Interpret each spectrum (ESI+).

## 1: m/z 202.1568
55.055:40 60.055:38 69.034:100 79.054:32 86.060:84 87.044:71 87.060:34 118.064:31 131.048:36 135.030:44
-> By mass alone: 86.060 C4H8NO+, 55.055 C4H7+. No formula scored well. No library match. Eluted at 1.2 min.

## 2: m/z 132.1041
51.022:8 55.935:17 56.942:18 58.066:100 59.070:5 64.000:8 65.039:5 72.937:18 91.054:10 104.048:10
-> C6H14NO2+; most likely C6H13NO2 as [M+H]+. No structure assigned. Confidence 0.80. Eluted at 1.1 min.
Peak formulas, by exact mass: 65.039: C5H5+ (loss of CH9NO2) | 58.066: C3H8N+ (loss of C3H6O2) | 51.022: C4H3+ (loss of C2H11NO2)

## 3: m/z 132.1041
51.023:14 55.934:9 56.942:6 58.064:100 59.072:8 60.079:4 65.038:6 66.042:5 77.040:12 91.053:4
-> No formula scored well. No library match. Eluted at 1.4 min.

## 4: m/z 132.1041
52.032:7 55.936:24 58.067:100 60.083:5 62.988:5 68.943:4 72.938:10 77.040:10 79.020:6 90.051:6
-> C6H14NO2+; most likely C6H13NO2 as [M+H]+. No structure assigned. Confidence 0.79. Eluted at 1.1 min.
Peak formulas, by exact mass: 58.067: C3H8N+ (loss of C3H6O2)

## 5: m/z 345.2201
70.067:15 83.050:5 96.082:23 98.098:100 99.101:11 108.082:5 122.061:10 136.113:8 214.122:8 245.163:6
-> By mass alone: 136.113 C9H14N+, 96.082 C6H10N+. No formula scored well. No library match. Eluted at 1.4 min.

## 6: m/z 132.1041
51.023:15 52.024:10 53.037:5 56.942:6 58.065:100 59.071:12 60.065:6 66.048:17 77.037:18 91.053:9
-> C6H14NO2+; most likely C6H13NO2 as [M+H]+. No structure assigned. Confidence 0.76. Eluted at 1.6 min.
Peak formulas, by exact mass: 58.065: C3H8N+ (loss of C3H6O2) | 53.037: C4H5+ (loss of C2H9NO2) | 51.023: C4H3+ (loss of C2H11NO2)

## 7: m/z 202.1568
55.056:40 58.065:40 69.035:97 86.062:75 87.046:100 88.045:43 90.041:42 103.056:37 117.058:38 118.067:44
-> By mass alone: 69.035 C4H5O+, 58.065 C3H8N+, 55.056 C4H7+. No formula scored well. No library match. Eluted at 1.2 min.

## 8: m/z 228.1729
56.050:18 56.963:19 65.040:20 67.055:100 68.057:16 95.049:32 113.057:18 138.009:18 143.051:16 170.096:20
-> By mass alone: 67.055 C5H7+, 65.040 C5H5+, 56.050 C3H6N+. No formula scored well. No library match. Eluted at 1.6 min.

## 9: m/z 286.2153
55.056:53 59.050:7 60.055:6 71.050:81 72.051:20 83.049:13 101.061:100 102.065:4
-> By mass alone: 101.061 C5H9O2+, 59.050 C3H7O+, 55.056 C4H7+. No formula scored well. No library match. Eluted at 1.5 min.

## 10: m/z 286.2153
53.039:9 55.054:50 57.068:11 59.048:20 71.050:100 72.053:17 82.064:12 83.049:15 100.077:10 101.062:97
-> By mass alone: 100.077 C5H10NO+, 71.050 C4H7O+, 59.048 C3H7O+, 55.054 C4H7+, 53.039 C4H5+. No formula scored well. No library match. Eluted at 1.6 min.

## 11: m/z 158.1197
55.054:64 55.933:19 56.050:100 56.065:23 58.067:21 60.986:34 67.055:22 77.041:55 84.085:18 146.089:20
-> By mass alone: 67.055 C5H7+, 56.050 C3H6N+. No formula scored well. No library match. Eluted at 1.4 min.

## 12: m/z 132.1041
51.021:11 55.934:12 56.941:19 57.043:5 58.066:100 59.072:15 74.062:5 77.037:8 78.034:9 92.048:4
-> C6H14NO2+; most likely C6H13NO2 as [M+H]+. No structure assigned. Confidence 0.79. Eluted at 1.5 min.
Peak formulas, by exact mass: 58.066: C3H8N+ (loss of C3H6O2)

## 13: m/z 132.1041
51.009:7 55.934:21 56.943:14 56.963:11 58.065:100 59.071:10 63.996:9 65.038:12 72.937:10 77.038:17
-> C6H14NO2+; most likely C6H13NO2 as [M+H]+. No structure assigned. Confidence 0.79. Eluted at 1.0 min.
Peak formulas, by exact mass: 65.038: C5H5+ (loss of CH9NO2) | 58.065: C3H8N+ (loss of C3H6O2)

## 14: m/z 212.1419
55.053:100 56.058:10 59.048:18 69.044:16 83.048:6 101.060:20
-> Tentative composition C13H19NNa+. Another ion of the same compound would help confirm this. Confidence 0.62. Eluted at 1.5 min.
Peak formulas, by exact mass: 55.053: C4H7+

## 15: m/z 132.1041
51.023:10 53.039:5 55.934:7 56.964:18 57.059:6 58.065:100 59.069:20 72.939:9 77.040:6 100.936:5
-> No formula scored well. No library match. Eluted at 1.3 min.

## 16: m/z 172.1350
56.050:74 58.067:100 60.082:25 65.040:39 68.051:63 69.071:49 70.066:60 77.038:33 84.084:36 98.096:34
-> By mass alone: 98.096 C6H12N+, 70.066 C4H8N+, 69.071 C5H9+, 68.051 C4H6N+, 60.082 C3H10N+, 56.050 C3H6N+. No formula scored well. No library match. Eluted at 1.6 min.

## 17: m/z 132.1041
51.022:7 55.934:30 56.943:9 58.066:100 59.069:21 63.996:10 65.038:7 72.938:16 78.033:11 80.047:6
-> C6H14NO2+; most likely C6H13NO2 as [M+H]+. No structure assigned. Confidence 0.79. Eluted at 1.1 min.
Peak formulas, by exact mass: 65.038: C5H5+ (loss of CH9NO2) | 58.066: C3H8N+ (loss of C3H6O2) | 51.022: C4H3+ (loss of C2H11NO2)

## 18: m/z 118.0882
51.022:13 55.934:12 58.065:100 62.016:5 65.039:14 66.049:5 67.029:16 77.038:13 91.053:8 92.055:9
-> By mass alone: 58.065 C3H8N+. No formula scored well. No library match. Eluted at 1.4 min.

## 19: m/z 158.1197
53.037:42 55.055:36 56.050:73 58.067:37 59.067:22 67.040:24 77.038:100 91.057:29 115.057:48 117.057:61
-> By mass alone: 56.050 C3H6N+, 55.055 C4H7+. No formula scored well. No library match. Eluted at 1.3 min.

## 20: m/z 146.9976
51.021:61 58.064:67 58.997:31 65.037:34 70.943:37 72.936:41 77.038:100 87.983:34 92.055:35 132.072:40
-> No formula scored well. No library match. Eluted at 1.0 min.

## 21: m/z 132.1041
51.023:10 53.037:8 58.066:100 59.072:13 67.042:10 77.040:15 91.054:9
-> By mass alone: 58.066 C3H8N+. No formula scored well. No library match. Eluted at 1.6 min.

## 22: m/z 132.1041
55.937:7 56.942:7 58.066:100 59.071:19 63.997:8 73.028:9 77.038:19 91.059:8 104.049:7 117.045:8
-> C6H14NO2+; most likely C6H13NO2 as [M+H]+. No structure assigned. Confidence 0.78. Eluted at 1.6 min.
Peak formulas, by exact mass: 73.028: C3H5O2+ (loss of C3H9N) | 58.066: C3H8N+ (loss of C3H6O2)

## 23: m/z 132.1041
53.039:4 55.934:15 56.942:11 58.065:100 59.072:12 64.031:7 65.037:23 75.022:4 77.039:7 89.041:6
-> By mass alone: 58.065 C3H8N+. No formula scored well. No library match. Eluted at 1.5 min.

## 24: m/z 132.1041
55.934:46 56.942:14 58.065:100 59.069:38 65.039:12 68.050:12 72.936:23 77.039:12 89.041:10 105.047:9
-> C6H14NO2+; most likely C6H13NO2 as [M+H]+. No structure assigned. Some main peaks are unassigned, so the spectrum may be mixed. Eluted at 1.0 min.

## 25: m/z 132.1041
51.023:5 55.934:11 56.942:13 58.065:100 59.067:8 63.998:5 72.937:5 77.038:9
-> C6H14NO2+; most likely C6H13NO2 as [M+H]+. No structure assigned. Confidence 0.82. Eluted at 1.1 min.
Peak formulas, by exact mass: 58.065: C3H8N+ (loss of C3H6O2) | 51.023: C4H3+ (loss of C2H11NO2)

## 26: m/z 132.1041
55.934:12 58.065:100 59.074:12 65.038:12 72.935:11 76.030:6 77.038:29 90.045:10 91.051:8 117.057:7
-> No formula scored well. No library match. Eluted at 1.3 min.

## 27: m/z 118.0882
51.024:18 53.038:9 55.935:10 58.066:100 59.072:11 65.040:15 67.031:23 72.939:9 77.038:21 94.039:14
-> By mass alone: 58.066 C3H8N+. No formula scored well. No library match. Eluted at 1.2 min.

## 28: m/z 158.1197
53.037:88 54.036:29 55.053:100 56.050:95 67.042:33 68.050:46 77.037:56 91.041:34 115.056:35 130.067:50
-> By mass alone: 68.050 C4H6N+, 56.050 C3H6N+. No formula scored well. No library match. Eluted at 1.4 min.

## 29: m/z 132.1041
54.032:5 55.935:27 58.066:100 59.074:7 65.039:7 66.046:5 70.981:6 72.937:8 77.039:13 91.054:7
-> C6H14NO2+; most likely C6H13NO2 as [M+H]+. No structure assigned. Confidence 0.79. Eluted at 1.0 min.
Peak formulas, by exact mass: 65.039: C5H5+ (loss of CH9NO2) | 58.066: C3H8N+ (loss of C3H6O2)

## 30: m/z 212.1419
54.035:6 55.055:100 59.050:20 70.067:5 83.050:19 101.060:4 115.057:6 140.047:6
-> Tentative formulas, best first: C15H18N+, score 0.56. Assuming C15H18N+: assigned ions: 55.055 C4H7+, 54.035 C3H4N+. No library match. Eluted at 1.5 min.

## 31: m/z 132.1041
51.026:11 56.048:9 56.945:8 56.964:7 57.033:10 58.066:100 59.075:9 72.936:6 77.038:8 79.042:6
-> By mass alone: 58.066 C3H8N+. No formula scored well. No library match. Eluted at 1.3 min.

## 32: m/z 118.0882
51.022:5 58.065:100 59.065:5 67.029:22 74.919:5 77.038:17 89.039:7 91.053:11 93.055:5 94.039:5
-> By mass alone: 58.065 C3H8N+. No formula scored well. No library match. Eluted at 1.3 min.

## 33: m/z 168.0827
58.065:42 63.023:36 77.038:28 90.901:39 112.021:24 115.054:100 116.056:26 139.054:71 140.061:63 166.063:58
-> Losses from the precursor: C4H8 to 112.021. By mass alone: 58.065 C3H8N+. No formula scored well. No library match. Eluted at 1.0 min.

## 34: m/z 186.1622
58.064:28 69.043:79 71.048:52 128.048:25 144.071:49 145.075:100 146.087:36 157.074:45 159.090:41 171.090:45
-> No formula scored well. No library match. Eluted at 1.3 min.

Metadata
Organism listed for the study: Marine sponges, algae and tunicates
Study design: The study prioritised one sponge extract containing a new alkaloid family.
Sample: extract: n-BuOH partition of EtOH extract; material: marine sponge n-BuOH extract; method: UPLC-QTOF MS/MS, Agilent 6545
Study: Marine Specimens Lab
Accession: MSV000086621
